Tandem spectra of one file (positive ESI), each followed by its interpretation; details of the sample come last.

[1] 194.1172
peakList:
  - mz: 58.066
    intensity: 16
    annotation: "C3H8N+ (loss of C8H8O2)"
  - mz: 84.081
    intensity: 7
    annotation: "C5H10N+ (loss of C6H6O2)"
  - mz: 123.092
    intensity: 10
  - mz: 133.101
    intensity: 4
    annotation: "C10H13+ (loss of CH3NO2)"
  - mz: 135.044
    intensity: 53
    annotation: "C8H7O2+ (loss of C3H9N)"
  - mz: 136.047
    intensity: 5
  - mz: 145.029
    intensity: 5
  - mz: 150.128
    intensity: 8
    annotation: "C10H16N+ (loss of CO2)"
  - mz: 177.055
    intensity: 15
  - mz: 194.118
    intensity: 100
    annotation: "C11H16NO2+ (precursor)"
Annotation: C11H16NO2+; most likely C11H15NO2 as [M+H]+. No structure assigned. Elutes at 1.8 min.

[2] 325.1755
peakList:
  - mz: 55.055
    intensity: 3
    annotation: "C4H7+"
  - mz: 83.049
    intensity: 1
    annotation: "C5H7O+"
  - mz: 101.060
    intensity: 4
    annotation: "C5H9O2+"
  - mz: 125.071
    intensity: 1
    annotation: "C6H9N2O+"
  - mz: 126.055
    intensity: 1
    annotation: "C6H8NO2+ (loss of C10H17NO3)"
  - mz: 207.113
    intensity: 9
    annotation: "C11H15N2O2+ (loss of C5H10O3)"
  - mz: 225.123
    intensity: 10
    annotation: "C11H17N2O3+ (loss of C5H8O2)"
  - mz: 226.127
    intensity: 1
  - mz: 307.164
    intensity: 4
    annotation: "C16H23N2O4+ (loss of H2O)"
  - mz: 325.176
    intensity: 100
    annotation: "C16H25N2O5+ (precursor)"
Annotation: Composition C16H25N2O5+; not identified further. A better scan would help confirm this. Elutes at 1.9 min.

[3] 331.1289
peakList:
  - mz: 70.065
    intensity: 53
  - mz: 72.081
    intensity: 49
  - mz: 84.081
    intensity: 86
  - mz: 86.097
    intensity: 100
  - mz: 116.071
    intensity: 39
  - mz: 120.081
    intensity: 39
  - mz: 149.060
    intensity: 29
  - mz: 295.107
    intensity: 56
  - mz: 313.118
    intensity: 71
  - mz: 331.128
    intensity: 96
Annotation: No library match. Formula candidates: C12H24N2NaO5S+ (96% of fragment height). Neutral losses: H2O to 313.118, 2 H2O to 295.107. Fragments with one fitting formula: 120.081 C8H10N+, 116.071 C5H10NO2+, 86.097 C5H12N+, 84.081 C5H10N+, 72.081 C4H10N+, 70.065 C4H8N+. Elutes at 2.0 min.

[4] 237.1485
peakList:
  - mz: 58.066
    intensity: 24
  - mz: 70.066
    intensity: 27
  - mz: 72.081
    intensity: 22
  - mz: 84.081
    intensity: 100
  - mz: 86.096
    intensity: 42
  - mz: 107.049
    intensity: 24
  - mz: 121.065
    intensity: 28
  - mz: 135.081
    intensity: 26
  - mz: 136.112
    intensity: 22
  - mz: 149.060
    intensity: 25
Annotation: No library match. No confident formula. Fragments with one fitting formula: 135.081 C9H11O+, 121.065 C8H9O+, 107.049 C7H7O+, 86.096 C5H12N+, 84.081 C5H10N+, 72.081 C4H10N+, 70.066 C4H8N+, 58.066 C3H8N+. Elutes at 2.1 min.

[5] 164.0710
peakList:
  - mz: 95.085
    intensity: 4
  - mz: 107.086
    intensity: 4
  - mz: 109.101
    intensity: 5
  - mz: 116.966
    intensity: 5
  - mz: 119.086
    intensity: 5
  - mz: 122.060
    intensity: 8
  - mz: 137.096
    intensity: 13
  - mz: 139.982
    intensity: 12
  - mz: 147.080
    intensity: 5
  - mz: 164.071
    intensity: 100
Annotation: C9H10NO2+; most likely C9H9NO2 as [M+H]+. No structure assigned. Elutes at 2.2 min.

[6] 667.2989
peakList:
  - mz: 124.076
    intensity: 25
    annotation: "C7H10NO+"
  - mz: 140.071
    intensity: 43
    annotation: "C7H10NO2+"
  - mz: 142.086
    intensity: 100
    annotation: "C7H12NO2+"
  - mz: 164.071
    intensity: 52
    annotation: "C9H10NO2+"
  - mz: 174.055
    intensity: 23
    annotation: "C10H8NO2+"
  - mz: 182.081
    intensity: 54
    annotation: "C9H12NO3+"
  - mz: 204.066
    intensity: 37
    annotation: "C11H10NO3+"
  - mz: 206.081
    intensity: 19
    annotation: "C11H12NO3+"
  - mz: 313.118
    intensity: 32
    annotation: "C17H17N2O4+"
  - mz: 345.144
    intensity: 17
    annotation: "C18H21N2O5+"
Annotation: Ion formula probably C34H43N4O10+. Elutes at 2.3 min.

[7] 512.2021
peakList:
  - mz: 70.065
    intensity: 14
    annotation: "C4H8N+"
  - mz: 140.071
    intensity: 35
    annotation: "C7H10NO2+"
  - mz: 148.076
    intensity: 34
    annotation: "C9H10NO+"
  - mz: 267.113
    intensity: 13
    annotation: "C16H15N2O2+"
  - mz: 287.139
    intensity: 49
    annotation: "C16H19N2O3+"
  - mz: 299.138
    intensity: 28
    annotation: "C17H19N2O3+"
  - mz: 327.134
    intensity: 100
    annotation: "C18H19N2O4+ (loss of C8H11NO4)"
  - mz: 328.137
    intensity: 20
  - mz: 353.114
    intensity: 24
    annotation: "C19H17N2O5+ (loss of C7H13NO3)"
  - mz: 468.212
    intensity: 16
    annotation: "C25H30N3O6+ (loss of CO2)"
Annotation: Ion formula probably C26H30N3O8+. Elutes at 2.4 min.

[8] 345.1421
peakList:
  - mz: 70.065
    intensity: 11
    annotation: "C4H8N+"
  - mz: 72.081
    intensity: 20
    annotation: "C4H10N+"
  - mz: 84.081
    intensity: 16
    annotation: "C5H10N+"
  - mz: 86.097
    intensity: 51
    annotation: "C5H12N+"
  - mz: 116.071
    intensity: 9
    annotation: "C5H10NO2+"
  - mz: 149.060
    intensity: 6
    annotation: "C9H9O2+ (loss of C9H12N2O3)"
  - mz: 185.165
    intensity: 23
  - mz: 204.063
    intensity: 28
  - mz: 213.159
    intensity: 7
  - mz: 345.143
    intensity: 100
    annotation: "C18H21N2O5+ (precursor)"
Annotation: Ion formula probably C18H21N2O5+. This ion alone may not settle the call. Elutes at 2.4 min.

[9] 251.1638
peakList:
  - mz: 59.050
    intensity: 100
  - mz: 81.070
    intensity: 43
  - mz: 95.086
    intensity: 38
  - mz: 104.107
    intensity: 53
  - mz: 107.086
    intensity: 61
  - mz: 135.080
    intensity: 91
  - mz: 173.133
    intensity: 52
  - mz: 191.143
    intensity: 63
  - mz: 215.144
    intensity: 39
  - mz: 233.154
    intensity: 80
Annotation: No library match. No confident formula. Neutral losses: H2O to 233.154, 2 H2O to 215.144, C2H4O2 to 191.143. Fragments with one fitting formula: 173.133 C13H17+, 107.086 C8H11+, 104.107 C5H14NO+, 95.086 C7H11+, 81.070 C6H9+, 59.050 C3H7O+. Elutes at 2.5 min.

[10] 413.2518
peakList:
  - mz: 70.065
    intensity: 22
    annotation: "C4H8N+"
  - mz: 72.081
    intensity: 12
    annotation: "C4H10N+"
  - mz: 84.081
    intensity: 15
    annotation: "C5H10N+"
  - mz: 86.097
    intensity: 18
    annotation: "C5H12N+"
  - mz: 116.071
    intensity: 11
    annotation: "C5H10NO2+"
  - mz: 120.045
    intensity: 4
    annotation: "C7H6NO+"
  - mz: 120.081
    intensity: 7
    annotation: "C8H10N+"
  - mz: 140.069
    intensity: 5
    annotation: "C5H8N4O+•"
  - mz: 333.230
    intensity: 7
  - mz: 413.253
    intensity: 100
    annotation: "C23H33N4O3+ (precursor)"
Annotation: Ion formula probably C23H33N4O3+. A better scan would help confirm this. Elutes at 2.5 min.

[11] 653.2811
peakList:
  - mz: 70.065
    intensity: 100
    annotation: "C4H8N+"
  - mz: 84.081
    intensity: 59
    annotation: "C5H10N+"
  - mz: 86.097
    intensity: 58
    annotation: "C5H12N+"
  - mz: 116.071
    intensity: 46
    annotation: "C5H10NO2+"
  - mz: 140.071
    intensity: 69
    annotation: "C7H10NO2+"
  - mz: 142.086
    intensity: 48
    annotation: "C7H12NO2+"
  - mz: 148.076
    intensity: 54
    annotation: "C9H10NO+"
  - mz: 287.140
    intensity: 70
    annotation: "C16H19N2O3+"
  - mz: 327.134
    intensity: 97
    annotation: "C18H19N2O4+"
  - mz: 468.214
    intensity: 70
    annotation: "C25H30N3O6+ (loss of C8H11NO4)"
Annotation: Ion formula probably C33H41N4O10+. This ion alone may not settle the call. Elutes at 2.5 min.

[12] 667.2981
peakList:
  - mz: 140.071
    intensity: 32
    annotation: "C7H10NO2+"
  - mz: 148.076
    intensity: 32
    annotation: "C9H10NO+"
  - mz: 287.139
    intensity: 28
    annotation: "C16H19N2O3+"
  - mz: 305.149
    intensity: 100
    annotation: "C16H21N2O4+"
  - mz: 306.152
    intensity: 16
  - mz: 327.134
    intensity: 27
    annotation: "C18H19N2O4+"
  - mz: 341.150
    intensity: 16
    annotation: "C19H21N2O4+"
  - mz: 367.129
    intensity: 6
    annotation: "C20H19N2O5+"
  - mz: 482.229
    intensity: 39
    annotation: "C26H32N3O6+ (loss of C8H11NO4)"
  - mz: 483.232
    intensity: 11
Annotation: C34H43N4O10+; most likely C34H42N4O10 as [M+H]+. No structure assigned. Elutes at 2.5 min.
Candidates for C34H42N4O10 [M+H]+, with the chance of each: COC(=O)C1C(=O)c2c([nH]c(CC3NC(=O)C(C)=C3CCO)c2C)C1c1[nH]c(CC2NC(=O)C(C(O)CO)=C2C)c(C)c1CCC(=O)O (in silico), p=7% | Cc1c(C=O)[nH]c(Cc2[nH]c3c(c2C)C(=O)C(C(=O)O)C3c2[nH]c(CC3NC(=O)C(C(O)CO)C3C)c(C)c2CCC(=O)O)c1CCO (in silico), p=3% | not listed, p=90%

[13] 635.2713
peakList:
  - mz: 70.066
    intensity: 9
    annotation: "C4H8N+"
  - mz: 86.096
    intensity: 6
    annotation: "C5H12N+"
  - mz: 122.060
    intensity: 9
    annotation: "C7H8NO+"
  - mz: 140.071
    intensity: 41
    annotation: "C7H10NO2+"
  - mz: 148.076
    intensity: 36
    annotation: "C9H10NO+"
  - mz: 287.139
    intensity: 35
    annotation: "C16H19N2O3+"
  - mz: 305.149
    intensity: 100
    annotation: "C16H21N2O4+"
  - mz: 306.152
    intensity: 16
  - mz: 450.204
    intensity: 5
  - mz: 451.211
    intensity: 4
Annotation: C33H39N4O9+; most likely C33H38N4O9 as [M+H]+. No structure assigned. A better scan would help confirm this. Elutes at 2.6 min.

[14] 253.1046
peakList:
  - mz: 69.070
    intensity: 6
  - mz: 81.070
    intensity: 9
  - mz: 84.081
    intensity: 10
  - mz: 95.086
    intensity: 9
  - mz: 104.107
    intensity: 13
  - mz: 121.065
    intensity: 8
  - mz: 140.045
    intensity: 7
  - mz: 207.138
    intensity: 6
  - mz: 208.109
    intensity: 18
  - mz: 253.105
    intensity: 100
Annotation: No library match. No confident formula. Fragments with one fitting formula: 140.045 C5H6N3O2+, 104.107 C5H14NO+, 95.086 C7H11+, 84.081 C5H10N+, 81.070 C6H9+, 69.070 C5H9+. Elutes at 2.6 min.

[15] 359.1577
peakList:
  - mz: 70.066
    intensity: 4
    annotation: "C4H8N+"
  - mz: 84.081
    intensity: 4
    annotation: "C5H10N+"
  - mz: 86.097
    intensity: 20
    annotation: "C5H12N+"
  - mz: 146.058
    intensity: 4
    annotation: "C7H9NNaO+"
  - mz: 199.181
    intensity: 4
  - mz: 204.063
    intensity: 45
    annotation: "C9H11NNaO3+ (loss of C8H13NO2)"
  - mz: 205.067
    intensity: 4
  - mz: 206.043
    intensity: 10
    annotation: "C8H9NNaO4+ (loss of C9H15NO)"
  - mz: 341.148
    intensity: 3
    annotation: "C17H22N2NaO4+ (loss of H2O)"
  - mz: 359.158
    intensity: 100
    annotation: "C17H24N2NaO5+ (precursor)"
Annotation: C17H24N2NaO5+; most likely C17H24N2O5 as [M+Na]+. No structure assigned. Elutes at 2.6 min.

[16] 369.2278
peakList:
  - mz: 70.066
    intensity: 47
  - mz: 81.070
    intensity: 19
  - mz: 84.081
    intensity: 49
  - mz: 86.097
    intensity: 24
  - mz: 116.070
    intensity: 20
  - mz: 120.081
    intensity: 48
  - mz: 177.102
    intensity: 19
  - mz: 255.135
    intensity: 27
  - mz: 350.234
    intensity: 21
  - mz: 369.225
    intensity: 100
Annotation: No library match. Formula candidates: C21H29N4O2+ (90% of fragment height). Fragments with one fitting formula: 120.081 C8H10N+, 116.070 C5H10NO2+, 86.097 C5H12N+, 84.081 C5H10N+, 81.070 C6H9+, 70.066 C4H8N+. Elutes at 2.7 min.

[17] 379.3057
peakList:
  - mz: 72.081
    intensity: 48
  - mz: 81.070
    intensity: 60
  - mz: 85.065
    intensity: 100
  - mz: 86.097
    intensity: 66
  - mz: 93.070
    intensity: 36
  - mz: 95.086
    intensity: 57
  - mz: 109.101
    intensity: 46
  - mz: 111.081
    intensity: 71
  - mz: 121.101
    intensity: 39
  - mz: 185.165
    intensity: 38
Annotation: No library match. Formula candidates: C21H39N4O2+ (100% of fragment height). Fragments with one fitting formula: 121.101 C9H13+, 111.081 C7H11O+, 109.101 C8H13+, 95.086 C7H11+, 93.070 C7H9+, 86.097 C5H12N+, 85.065 C5H9O+, 81.070 C6H9+, 72.081 C4H10N+. Elutes at 2.7 min.

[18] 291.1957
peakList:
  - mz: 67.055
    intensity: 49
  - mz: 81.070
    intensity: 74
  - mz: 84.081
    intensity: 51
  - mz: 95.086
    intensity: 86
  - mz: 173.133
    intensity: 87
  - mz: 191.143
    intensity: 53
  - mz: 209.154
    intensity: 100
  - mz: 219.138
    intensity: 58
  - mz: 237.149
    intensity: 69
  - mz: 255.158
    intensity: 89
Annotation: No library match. No confident formula. Fragments with one fitting formula: 173.133 C13H17+, 95.086 C7H11+, 84.081 C5H10N+, 81.070 C6H9+, 67.055 C5H7+. Elutes at 2.7 min.

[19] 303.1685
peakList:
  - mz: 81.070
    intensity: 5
    annotation: "C6H9+"
  - mz: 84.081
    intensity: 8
    annotation: "C5H10N+"
  - mz: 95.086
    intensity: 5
    annotation: "C7H11+"
  - mz: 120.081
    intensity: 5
    annotation: "C8H10N+ (loss of C9H13NO3)"
  - mz: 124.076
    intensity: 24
    annotation: "C7H10NO+ (loss of C10H13NO2)"
  - mz: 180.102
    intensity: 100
    annotation: "C10H14NO2+ (loss of C7H9NO)"
  - mz: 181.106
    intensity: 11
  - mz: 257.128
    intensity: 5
    annotation: "C15H17N2O2+ (loss of C2H6O)"
  - mz: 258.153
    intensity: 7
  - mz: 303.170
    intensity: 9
    annotation: "C17H23N2O3+ (precursor)"
Annotation: Ion formula probably C17H23N2O3+. Elutes at 2.8 min.

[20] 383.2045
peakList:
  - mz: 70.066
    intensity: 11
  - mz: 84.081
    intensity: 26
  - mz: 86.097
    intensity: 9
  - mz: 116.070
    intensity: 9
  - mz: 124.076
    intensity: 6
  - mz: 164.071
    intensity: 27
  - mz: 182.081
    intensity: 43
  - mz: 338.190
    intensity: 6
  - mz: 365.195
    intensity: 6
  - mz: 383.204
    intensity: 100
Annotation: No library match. No confident formula. Neutral losses: H2O to 365.195. Fragments with one fitting formula: 116.070 C5H10NO2+, 86.097 C5H12N+, 84.081 C5H10N+, 70.066 C4H8N+. Elutes at 2.8 min.

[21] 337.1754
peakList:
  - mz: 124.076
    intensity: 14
    annotation: "C7H10NO+"
  - mz: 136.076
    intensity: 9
    annotation: "C8H10NO+"
  - mz: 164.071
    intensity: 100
    annotation: "C9H10NO2+ (loss of C8H15NO3)"
  - mz: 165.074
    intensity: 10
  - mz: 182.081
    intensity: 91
    annotation: "C9H12NO3+ (loss of C8H13NO2)"
  - mz: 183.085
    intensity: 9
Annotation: Ion formula probably C17H25N2O5+. This ion alone may not settle the call. Elutes at 2.8 min.

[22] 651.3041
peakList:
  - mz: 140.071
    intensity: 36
    annotation: "C7H10NO2+"
  - mz: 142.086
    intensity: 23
    annotation: "C7H12NO2+"
  - mz: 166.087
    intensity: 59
    annotation: "C9H12NO2+"
  - mz: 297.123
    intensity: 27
    annotation: "C17H17N2O3+"
  - mz: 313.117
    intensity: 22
    annotation: "C17H17N2O4+"
  - mz: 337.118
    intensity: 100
    annotation: "C19H17N2O4+"
  - mz: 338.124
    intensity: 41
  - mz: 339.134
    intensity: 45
    annotation: "C19H19N2O4+"
  - mz: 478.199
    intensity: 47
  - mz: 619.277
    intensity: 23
    annotation: "C33H39N4O8+ (loss of CH4O)"
Annotation: C34H43N4O9+; most likely C34H42N4O9 as [M+H]+. No structure assigned. Elutes at 2.9 min.

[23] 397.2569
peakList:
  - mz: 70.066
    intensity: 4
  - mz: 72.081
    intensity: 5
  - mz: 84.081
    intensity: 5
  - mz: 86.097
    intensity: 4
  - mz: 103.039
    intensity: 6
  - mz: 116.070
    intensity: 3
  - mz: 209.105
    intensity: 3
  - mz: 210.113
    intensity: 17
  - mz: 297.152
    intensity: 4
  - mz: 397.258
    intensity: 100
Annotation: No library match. No confident formula. Fragments with one fitting formula: 116.070 C5H10NO2+, 103.039 C4H7O3+, 86.097 C5H12N+, 84.081 C5H10N+, 72.081 C4H10N+, 70.066 C4H8N+. Elutes at 2.9 min.

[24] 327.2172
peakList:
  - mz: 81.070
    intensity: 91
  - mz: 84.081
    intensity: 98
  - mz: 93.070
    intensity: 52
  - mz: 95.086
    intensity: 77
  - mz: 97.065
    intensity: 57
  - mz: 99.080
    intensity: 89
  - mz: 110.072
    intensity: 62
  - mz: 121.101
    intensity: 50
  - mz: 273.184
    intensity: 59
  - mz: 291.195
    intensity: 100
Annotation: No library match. No confident formula. Fragments with one fitting formula: 121.101 C9H13+, 97.065 C6H9O+, 95.086 C7H11+, 93.070 C7H9+, 84.081 C5H10N+, 81.070 C6H9+. Elutes at 2.9 min.

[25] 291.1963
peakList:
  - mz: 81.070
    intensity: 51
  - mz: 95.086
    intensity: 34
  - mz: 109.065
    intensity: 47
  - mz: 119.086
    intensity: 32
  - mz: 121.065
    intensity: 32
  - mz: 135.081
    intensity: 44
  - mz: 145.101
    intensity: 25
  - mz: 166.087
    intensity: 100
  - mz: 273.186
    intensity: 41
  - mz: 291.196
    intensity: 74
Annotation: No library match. No confident formula. Neutral losses: H2O to 273.186. Fragments with one fitting formula: 145.101 C11H13+, 135.081 C9H11O+, 119.086 C9H11+, 95.086 C7H11+, 81.070 C6H9+. Elutes at 3.0 min.

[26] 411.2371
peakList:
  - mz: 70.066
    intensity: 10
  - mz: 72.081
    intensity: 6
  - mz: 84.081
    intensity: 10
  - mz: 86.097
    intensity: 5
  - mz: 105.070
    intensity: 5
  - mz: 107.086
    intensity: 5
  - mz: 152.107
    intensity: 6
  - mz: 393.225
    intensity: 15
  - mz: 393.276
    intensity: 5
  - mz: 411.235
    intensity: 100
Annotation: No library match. No confident formula. Fragments with one fitting formula: 107.086 C8H11+, 105.070 C8H9+, 86.097 C5H12N+, 84.081 C5H10N+, 72.081 C4H10N+, 70.066 C4H8N+. Elutes at 3.0 min.

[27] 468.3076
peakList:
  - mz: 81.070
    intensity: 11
    annotation: "C6H9+"
  - mz: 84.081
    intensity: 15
    annotation: "C5H10N+"
  - mz: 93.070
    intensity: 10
    annotation: "C7H9+"
  - mz: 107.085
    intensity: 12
    annotation: "C8H11+"
  - mz: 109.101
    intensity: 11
    annotation: "C8H13+"
  - mz: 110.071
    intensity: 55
    annotation: "C5H8N3+"
  - mz: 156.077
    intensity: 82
    annotation: "C6H10N3O2+"
  - mz: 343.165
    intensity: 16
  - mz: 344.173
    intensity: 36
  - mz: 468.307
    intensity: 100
    annotation: "C24H42N3O6+ (precursor)"
Annotation: C24H42N3O6+; most likely C24H41N3O6 as [M+H]+. No structure assigned. A better scan would help confirm this. Elutes at 3.2 min.
Candidates for C24H41N3O6 [M+H]+, with the chance of each: CCCCCCCCC1OOC(CCCCCCCC(=O)NC(Cc2cnc[nH]2)C(=O)O)O1 (in silico), p=10% | not listed, p=90%

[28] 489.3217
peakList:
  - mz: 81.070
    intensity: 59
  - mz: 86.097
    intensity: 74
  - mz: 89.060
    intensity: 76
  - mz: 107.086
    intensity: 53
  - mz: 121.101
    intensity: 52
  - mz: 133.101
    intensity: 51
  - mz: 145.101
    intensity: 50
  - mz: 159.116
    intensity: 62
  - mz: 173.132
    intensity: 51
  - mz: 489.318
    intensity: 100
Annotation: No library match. No confident formula. Fragments with one fitting formula: 173.132 C13H17+, 159.116 C12H15+, 145.101 C11H13+, 133.101 C10H13+, 121.101 C9H13+, 107.086 C8H11+, 89.060 C4H9O2+, 86.097 C5H12N+, 81.070 C6H9+. Elutes at 3.3 min.

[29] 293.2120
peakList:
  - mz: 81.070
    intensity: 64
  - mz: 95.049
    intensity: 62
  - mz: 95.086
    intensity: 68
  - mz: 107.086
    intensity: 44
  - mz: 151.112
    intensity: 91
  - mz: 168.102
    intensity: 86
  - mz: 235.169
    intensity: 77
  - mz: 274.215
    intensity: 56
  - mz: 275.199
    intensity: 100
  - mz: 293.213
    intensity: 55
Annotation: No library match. No confident formula. Fragments with one fitting formula: 107.086 C8H11+, 95.086 C7H11+, 95.049 C6H7O+, 81.070 C6H9+. Elutes at 3.4 min.

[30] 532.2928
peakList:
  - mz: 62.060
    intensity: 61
    annotation: "C2H8NO+"
  - mz: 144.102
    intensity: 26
    annotation: "C7H14NO2+"
  - mz: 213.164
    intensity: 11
    annotation: "C16H21+"
  - mz: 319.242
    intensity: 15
    annotation: "C24H31+"
  - mz: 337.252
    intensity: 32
    annotation: "C24H33O+ (loss of C2H13NO7S)"
  - mz: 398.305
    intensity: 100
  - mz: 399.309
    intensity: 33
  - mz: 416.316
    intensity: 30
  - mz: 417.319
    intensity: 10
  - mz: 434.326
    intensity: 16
    annotation: "C26H44NO4+ (loss of H2O4S)"
Annotation: Composition C26H46NO8S+; not identified further. Likely class: Steroids and steroid derivatives. Elutes at 3.4 min.

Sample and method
Organism: Mus musculus
Acquired on: Q Exactive
Preparation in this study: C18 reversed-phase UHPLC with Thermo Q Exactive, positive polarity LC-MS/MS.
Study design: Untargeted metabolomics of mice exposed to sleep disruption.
Strain: C57BL/6N
Method: C18 reversed-phase UHPLC, positive mode, Q Exactive
Treatment: sleep disruption (group not specified)
Title: ONR MouseStudy
Accession: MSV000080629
